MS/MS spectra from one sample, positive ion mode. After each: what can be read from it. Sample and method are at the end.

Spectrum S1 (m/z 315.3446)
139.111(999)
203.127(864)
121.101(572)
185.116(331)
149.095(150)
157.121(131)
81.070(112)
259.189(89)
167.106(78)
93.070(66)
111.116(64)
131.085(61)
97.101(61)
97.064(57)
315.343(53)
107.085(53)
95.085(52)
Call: Best ion formula, uncertain: C20H44NO+. The selected precursor is its M+1 isotope peak. The spectrum may be mixed. tR 287 s. Energy setting: 27.

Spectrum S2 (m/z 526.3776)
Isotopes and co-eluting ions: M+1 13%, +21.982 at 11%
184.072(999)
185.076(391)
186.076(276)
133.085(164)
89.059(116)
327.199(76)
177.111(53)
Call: Best ion formula, uncertain: C26H55NO7P+. The selected precursor is its M+2 isotope peak. (p = 0.83). tR 289 s. Energy setting: 27.

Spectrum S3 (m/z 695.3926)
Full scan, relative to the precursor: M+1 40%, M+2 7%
695.387(999) (C39H60KO8+ precursor)
293.209(46) (C18H29O3+ from *COC(=O)CCc1cc(C(C)(C)C)c(O)c(C(C)(C)C)c1)
294.212(40)
660.451(11)
368.248(7) (C28H32+•)
Call: Likely CC(C)(C)c1cc(CCC(=O)OCC(CO)(CO)COC(=O)CCc2cc(C(C)(C)C)c(O)c(C(C)(C)C)c2)cc(C(C)(C)C)c1O (C39H60O8, [M+K]+). Class: Benzene and substituted derivatives. This ion alone may not settle the call. (p = 0.72). tR 297 s. Energy setting: 27.

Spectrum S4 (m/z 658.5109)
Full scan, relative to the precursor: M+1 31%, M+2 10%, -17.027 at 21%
133.085(999) (C6H13O3+)
89.059(924) (C4H9O2+)
267.121(257) (C14H19O5+)
177.111(247) (C8H17O4+)
459.276(190) (C20H43O11+)
324.187(179)
323.183(151) (C18H27O5+)
268.124(135)
415.172(109)
528.301(106)
87.043(105) (C4H7O2+)
472.238(103)
416.175(103)
641.318(85)
131.069(61) (C6H11O3+)
140.023(55)
221.137(54) (C10H21O5+)
584.248(51)
Call: C33H72NO11+; most likely C33H68O11 as [M+NH4]+. No structure assigned. Class: Organooxygen compounds. (p = 0.74). tR 293 s. Energy setting: 27.
Possible structures for C33H68O11 [M+NH4]+ (probability): C13-Alcohol-10-ethoxylate, CCCCCCCCCCCCCOCCOCCOCCOCCOCCOCCOCCOCCOCCOCCO 0.22 | CCCCCCCCCCCC(C)OCCOCCOCCOCCOCCOCCOCCOCCOCCOCCO 0.20 | CC(C)CCCCCCCCCCOCCOCCOCCOCCOCCOCCOCCOCCOCCOCCO 0.05 | not listed 0.53

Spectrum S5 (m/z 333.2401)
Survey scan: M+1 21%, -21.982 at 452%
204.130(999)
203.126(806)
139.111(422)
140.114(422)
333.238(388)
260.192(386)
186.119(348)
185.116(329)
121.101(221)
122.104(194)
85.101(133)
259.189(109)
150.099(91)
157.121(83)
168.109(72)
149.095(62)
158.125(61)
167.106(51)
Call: The ion is C19H34NaO3+. This ion alone may not settle the call. Some main peaks are unassigned, so the spectrum may be mixed. tR 292 s. Energy setting: 27.

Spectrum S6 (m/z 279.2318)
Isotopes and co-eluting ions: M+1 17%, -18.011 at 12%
81.069(999) (C6H9+)
95.085(981) (C7H11+)
149.022(946)
279.230(650) (C18H31O2+ precursor)
109.101(565) (C8H13+)
147.116(512) (C11H15+)
99.080(445) (C6H11O+)
135.116(402) (C10H15+)
121.101(350) (C9H13+)
107.085(344) (C8H11+)
93.069(308) (C7H9+)
261.219(304) (C18H29O+ (loss of H2O))
123.116(289) (C9H15+)
80.947(250)
137.132(243) (C10H17+)
243.209(215) (C18H27+ (loss of 2 H2O))
165.126(199) (C11H17O+)
173.131(189)
Call: The ion is C18H31O2+. Class: Fatty Acyls. (p = 1.00). tR 286 s. Energy setting: 27.

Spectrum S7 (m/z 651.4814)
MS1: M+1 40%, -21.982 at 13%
337.233(999) (C18H34NaO4+)
Call: Likely Dibutyl sebacate, CCCCOC(=O)CCCCCCCCC(=O)OCCCC (C18H34O4, [2M+Na]+). Class: Fatty Acyls. This ion alone may not settle the call. (p = 0.71). tR 290 s. Energy setting: 27.

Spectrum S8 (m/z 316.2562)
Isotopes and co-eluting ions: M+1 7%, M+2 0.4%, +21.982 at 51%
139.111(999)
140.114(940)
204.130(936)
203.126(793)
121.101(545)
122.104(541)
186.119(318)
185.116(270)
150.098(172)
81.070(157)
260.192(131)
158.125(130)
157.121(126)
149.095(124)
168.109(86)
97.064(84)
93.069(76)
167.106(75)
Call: The ion is C18H35O4+. The selected precursor is its M+1 isotope peak. tR 295 s. Energy setting: 27.

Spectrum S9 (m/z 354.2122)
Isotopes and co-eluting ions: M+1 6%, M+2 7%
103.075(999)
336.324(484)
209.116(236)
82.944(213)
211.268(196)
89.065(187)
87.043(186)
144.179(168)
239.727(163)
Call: Small ions: 103.075 C5H11O2+, 87.043 C4H7O2+. tR 291 s. Energy setting: 27.

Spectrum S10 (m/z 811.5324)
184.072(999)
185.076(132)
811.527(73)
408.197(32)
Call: Tentatively CCCCCC(=O)C=CC=CCCCCCCCC(=O)OCC(COP(=O)(O)OCC[N+](C)(C)C)OC(=O)CCCCCCCCc1oc(CCC)c(C)c1C or a related isomer (C44H76NO10P, [M+H]+). Class: Glycerophospholipids. The selected precursor is its M+1 isotope peak. (p = 0.51). tR 292 s. Energy setting: 27.

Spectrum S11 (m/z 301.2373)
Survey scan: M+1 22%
203.126(999) (C10H19O4+ (loss of C7H14))
139.111(775) (C9H15O+)
121.100(447) (C9H13+)
185.116(335) (C10H17O3+)
259.189(194) (C14H27O4+ (loss of C3H6))
149.095(118) (C10H13O+)
157.121(112) (C9H17O2+)
81.070(88) (C6H9+)
167.106(69)
131.085(51) (C10H11+)
93.069(46) (C7H9+)
111.116(43) (C8H15+)
97.101(41) (C7H13+)
107.085(37)
97.064(34)
95.085(33)
Call: C17H33O4+; most likely C17H32O4 as [M+H]+. No structure assigned. (p = 0.82). tR 287 s. Energy setting: 27.
Possible structures for C17H32O4 [M+H]+ (probability): 10-O-butyl 1-O-propyl decanedioate, CCCCOC(=O)CCCCCCCCC(=O)OCCC 0.23 | 10-O-(2-methylpropyl) 1-O-propyl decanedioate, CCCOC(=O)CCCCCCCCC(=O)OCC(C)C 0.03 | not listed 0.74

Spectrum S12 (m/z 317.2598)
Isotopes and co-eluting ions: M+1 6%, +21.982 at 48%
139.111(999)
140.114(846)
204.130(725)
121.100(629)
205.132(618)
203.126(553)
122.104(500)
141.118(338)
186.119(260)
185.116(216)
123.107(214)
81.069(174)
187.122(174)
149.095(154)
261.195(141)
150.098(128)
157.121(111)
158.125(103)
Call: Best ion formula, uncertain: C18H35O4+. The selected precursor is its M+2 isotope peak. tR 289 s. Energy setting: 27.

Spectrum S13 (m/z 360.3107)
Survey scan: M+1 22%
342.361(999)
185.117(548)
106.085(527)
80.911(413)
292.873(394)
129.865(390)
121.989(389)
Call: The ion is C20H42NO4+. This ion alone may not settle the call. tR 287 s. Energy setting: 27.

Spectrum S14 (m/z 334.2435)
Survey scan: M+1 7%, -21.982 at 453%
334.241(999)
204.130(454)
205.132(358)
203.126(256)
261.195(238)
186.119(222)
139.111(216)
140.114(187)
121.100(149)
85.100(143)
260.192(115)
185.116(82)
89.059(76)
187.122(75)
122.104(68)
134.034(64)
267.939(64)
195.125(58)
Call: Small ions: 121.100 C9H13+, 89.059 C4H9O2+, 85.100 C6H13+. Often a marker: 89.059 (polyethylene glycol unit); isomers are possible. tR 285 s. Energy setting: 27.

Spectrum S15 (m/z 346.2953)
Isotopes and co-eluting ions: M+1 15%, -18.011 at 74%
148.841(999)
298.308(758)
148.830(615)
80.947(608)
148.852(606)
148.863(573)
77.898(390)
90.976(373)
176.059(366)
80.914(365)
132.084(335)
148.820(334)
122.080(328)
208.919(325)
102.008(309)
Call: Best ion formula, uncertain: C19H40NO4+. This ion alone may not settle the call. Some main peaks are unassigned, so the spectrum may be mixed. tR 293 s. Energy setting: 27.

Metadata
Source: Helicoverpa armigera
Mass spectrometer: Thermo Fusion Tribrid Orbitrap
Method: positive mode
Time: early response (0.5-6 h)
Material: whole larvae
Treatment: artificial diet (control)
Medium: artificial diet
Run details: sample source: Early
Study: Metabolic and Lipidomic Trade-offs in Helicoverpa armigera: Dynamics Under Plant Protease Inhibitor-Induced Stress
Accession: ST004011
